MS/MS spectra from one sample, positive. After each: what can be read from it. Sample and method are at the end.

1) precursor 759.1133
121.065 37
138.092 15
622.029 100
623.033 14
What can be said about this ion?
By mass alone: 138.092 C8H12NO+, 121.065 C8H9O+. Retention 0.4 min.

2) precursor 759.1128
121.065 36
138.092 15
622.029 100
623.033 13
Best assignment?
By mass alone: 138.092 C8H12NO+, 121.065 C8H9O+. Retention 0.4 min.

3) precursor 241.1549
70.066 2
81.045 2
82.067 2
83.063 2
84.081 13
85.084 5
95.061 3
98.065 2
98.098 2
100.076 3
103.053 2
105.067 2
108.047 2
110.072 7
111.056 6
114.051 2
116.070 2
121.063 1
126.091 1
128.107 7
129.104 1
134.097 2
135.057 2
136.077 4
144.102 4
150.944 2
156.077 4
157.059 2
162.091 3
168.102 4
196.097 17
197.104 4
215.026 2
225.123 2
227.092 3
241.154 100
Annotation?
Tentative composition C12H21N2O3+. Confidence 0.55. Retention 0.5 min.
Fragment ions: m/z 70.066 C4H8N+; m/z 81.045 C4H5N2+; m/z 84.081 C5H10N+; m/z 95.061 C5H7N2+; m/z 100.076 C5H10NO+; m/z 105.067 C3H9N2O2+; m/z 111.056 C5H7N2O+; m/z 116.070 C5H10NO2+; m/z 126.091 C7H12NO+; m/z 128.107 C7H14NO+; m/z 134.097 C9H12N+; m/z 144.102 C7H14NO2+; m/z 162.091 C10H12NO+; m/z 168.102 C9H14NO2+; m/z 196.097 C10H14NO3+; m/z 225.123 C11H17N2O3+; m/z 241.154 C12H21N2O3+ precursor

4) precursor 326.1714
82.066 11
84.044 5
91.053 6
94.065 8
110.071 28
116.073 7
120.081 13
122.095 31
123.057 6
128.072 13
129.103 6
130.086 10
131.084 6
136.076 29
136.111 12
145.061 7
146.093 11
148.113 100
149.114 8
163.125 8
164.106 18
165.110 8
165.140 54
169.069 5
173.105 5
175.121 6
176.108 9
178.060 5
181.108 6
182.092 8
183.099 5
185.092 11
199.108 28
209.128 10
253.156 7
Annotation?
Tentative composition C15H24N3O5+. This ion alone may not settle the call. Confidence 0.64. Retention 0.6 min.
Fragment ions: m/z 82.066 C5H8N+; m/z 84.044 C4H6NO+; m/z 94.065 C6H8N+; m/z 110.071 C5H8N3+; m/z 120.081 C8H10N+; m/z 128.072 C6H10NO2+; m/z 129.103 C6H13N2O+; m/z 130.086 C6H12NO2+; m/z 136.076 C8H10NO+; m/z 145.061 C5H9N2O3+; m/z 146.093 C5H12N3O2+; m/z 148.113 C10H14N+; m/z 165.140 C10H17N2+; m/z 176.108 C11H14NO+; m/z 181.108 C7H17O5+; m/z 182.092 C8H12N3O2+; m/z 185.092 C8H13N2O3+; m/z 199.108 C9H15N2O3+; m/z 209.128 C11H17N2O2+; m/z 253.156 C13H21N2O3+

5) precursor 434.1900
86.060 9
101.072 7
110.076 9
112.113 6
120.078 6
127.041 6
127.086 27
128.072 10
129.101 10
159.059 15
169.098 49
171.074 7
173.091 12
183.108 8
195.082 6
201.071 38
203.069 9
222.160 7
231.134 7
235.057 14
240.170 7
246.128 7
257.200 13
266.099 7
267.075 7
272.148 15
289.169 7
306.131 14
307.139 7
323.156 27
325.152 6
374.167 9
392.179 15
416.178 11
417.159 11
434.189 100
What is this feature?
Tentative composition C17H32N5O4S2+. Confidence 0.53. Retention 0.6 min.
Fragment ions: m/z 86.060 C4H8NO+; m/z 101.072 C4H9N2O+; m/z 112.113 C7H14N+; m/z 127.041 C9H5N+•; m/z 159.059 C6H11N2OS+; m/z 169.098 C8H13N2O2+; m/z 173.091 C7H13N2O3+; m/z 195.082 C14H11O+; m/z 203.069 C10H9N3O2+•; m/z 222.160 C12H20N3O+; m/z 231.134 C10H19N2O4+; m/z 240.170 C12H22N3O2+; m/z 246.128 C10H20N3O2S+; m/z 266.099 C9H20N3O2S2+; m/z 267.075 C13H17NOS2+•; m/z 272.148 C11H20N4O4+•; m/z 289.169 C12H25N4O2S+; m/z 306.131 C12H24N3O2S2+; m/z 307.139 C14H27O3S2+; m/z 323.156 C12H27N4O2S2+; m/z 392.179 C15H30N5O3S2+; m/z 416.178 C17H30N5O3S2+; m/z 434.189 C17H32N5O4S2+ precursor

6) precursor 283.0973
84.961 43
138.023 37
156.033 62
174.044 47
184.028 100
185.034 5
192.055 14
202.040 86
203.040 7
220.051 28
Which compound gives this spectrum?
Reads as calcium adduct ion (CaC11H19N2O4+). Confidence 0.78. Retention 0.7 min.

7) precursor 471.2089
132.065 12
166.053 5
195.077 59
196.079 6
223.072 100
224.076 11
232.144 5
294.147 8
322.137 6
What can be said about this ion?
By mass alone: 132.065 C5H10NO3+. Ranked ion formulas (unconfirmed): C20H31N4O9+ 0.10. Retention 0.8 min.

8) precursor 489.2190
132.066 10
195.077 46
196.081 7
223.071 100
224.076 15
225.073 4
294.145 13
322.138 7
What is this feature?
By mass alone: 132.066 C5H10NO3+. Ranked ion formulas (unconfirmed): C20H33N4O10+ 0.09. Retention 0.8 min.

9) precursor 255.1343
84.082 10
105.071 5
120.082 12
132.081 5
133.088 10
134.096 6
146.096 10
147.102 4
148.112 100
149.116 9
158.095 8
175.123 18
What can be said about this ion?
Likely formula C12H18N2O4 ([M+H]+, ion C12H19N2O4+). Confidence 0.90. Retention 1.3 min.
Chance of each structure for C12H18N2O4 [M+H]+: 0.30 pyrraline, NC(CCCCn1c(C=O)ccc1CO)C(=O)O; 0.70 other
Fragment ions: m/z 84.082 C5H10N+; m/z 105.071 C8H9+; m/z 120.082 C8H10N+; m/z 132.081 C9H10N+; m/z 134.096 C9H12N+; m/z 146.096 C10H12N+; m/z 148.112 C10H14N+; m/z 175.123 C11H15N2+

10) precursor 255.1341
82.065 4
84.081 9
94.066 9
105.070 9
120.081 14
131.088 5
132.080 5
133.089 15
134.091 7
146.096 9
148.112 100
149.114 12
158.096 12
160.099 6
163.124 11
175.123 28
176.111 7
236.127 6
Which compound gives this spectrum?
Likely formula C12H18N2O4 ([M+H]+, ion C12H19N2O4+). Confidence 0.90. Retention 1.4 min.
Chance of each structure for C12H18N2O4 [M+H]+: 0.30 pyrraline, NC(CCCCn1c(C=O)ccc1CO)C(=O)O; 0.70 other
Fragment ions: m/z 82.065 C5H8N+; m/z 84.081 C5H10N+; m/z 94.066 C6H8N+; m/z 105.070 C8H9+; m/z 120.081 C8H10N+; m/z 133.089 C9H11N+•; m/z 146.096 C10H12N+; m/z 148.112 C10H14N+; m/z 158.096 C11H12N+; m/z 163.124 C10H15N2+; m/z 175.123 C11H15N2+

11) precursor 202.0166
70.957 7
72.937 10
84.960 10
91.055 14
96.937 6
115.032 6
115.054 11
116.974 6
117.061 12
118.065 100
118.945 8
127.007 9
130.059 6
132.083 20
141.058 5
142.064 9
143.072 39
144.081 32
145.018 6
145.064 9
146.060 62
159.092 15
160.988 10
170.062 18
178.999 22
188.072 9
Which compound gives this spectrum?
Unassigned. Retention 1.5 min.

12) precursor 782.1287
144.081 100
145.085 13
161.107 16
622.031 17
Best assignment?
By mass alone: 161.107 C10H13N2+, 144.081 C10H10N+. Retention 1.8 min.

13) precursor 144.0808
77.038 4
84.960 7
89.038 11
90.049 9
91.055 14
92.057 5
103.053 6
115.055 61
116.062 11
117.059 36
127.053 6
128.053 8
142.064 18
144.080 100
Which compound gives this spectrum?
Ion formula C10H10N+; adduct and structure open. Likely class: Indoles and derivatives. This scan alone may not settle the call. Confidence 0.98. Retention 1.8 min.
Fragment ions: m/z 77.038 C6H5+; m/z 89.038 C7H5+; m/z 91.055 C7H7+; m/z 115.055 C9H7+; m/z 116.062 C9H8+•; m/z 144.080 C10H10N+ precursor

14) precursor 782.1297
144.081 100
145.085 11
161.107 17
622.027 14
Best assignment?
By mass alone: 161.107 C10H13N2+, 144.081 C10H10N+. Retention 1.8 min.

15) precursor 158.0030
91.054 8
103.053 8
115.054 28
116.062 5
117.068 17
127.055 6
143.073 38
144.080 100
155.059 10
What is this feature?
Not annotated. Retention 1.8 min.

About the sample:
Organism or sample type: Acinonyx jubatus
Mass spectrometer: maXis
Method: C18 positive ESI maXis
Time: DAY 88
Material: feces
Health: healthy
Study: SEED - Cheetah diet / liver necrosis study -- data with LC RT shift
Tags: cheetah, liver, diet, food, fecal, retention time shift
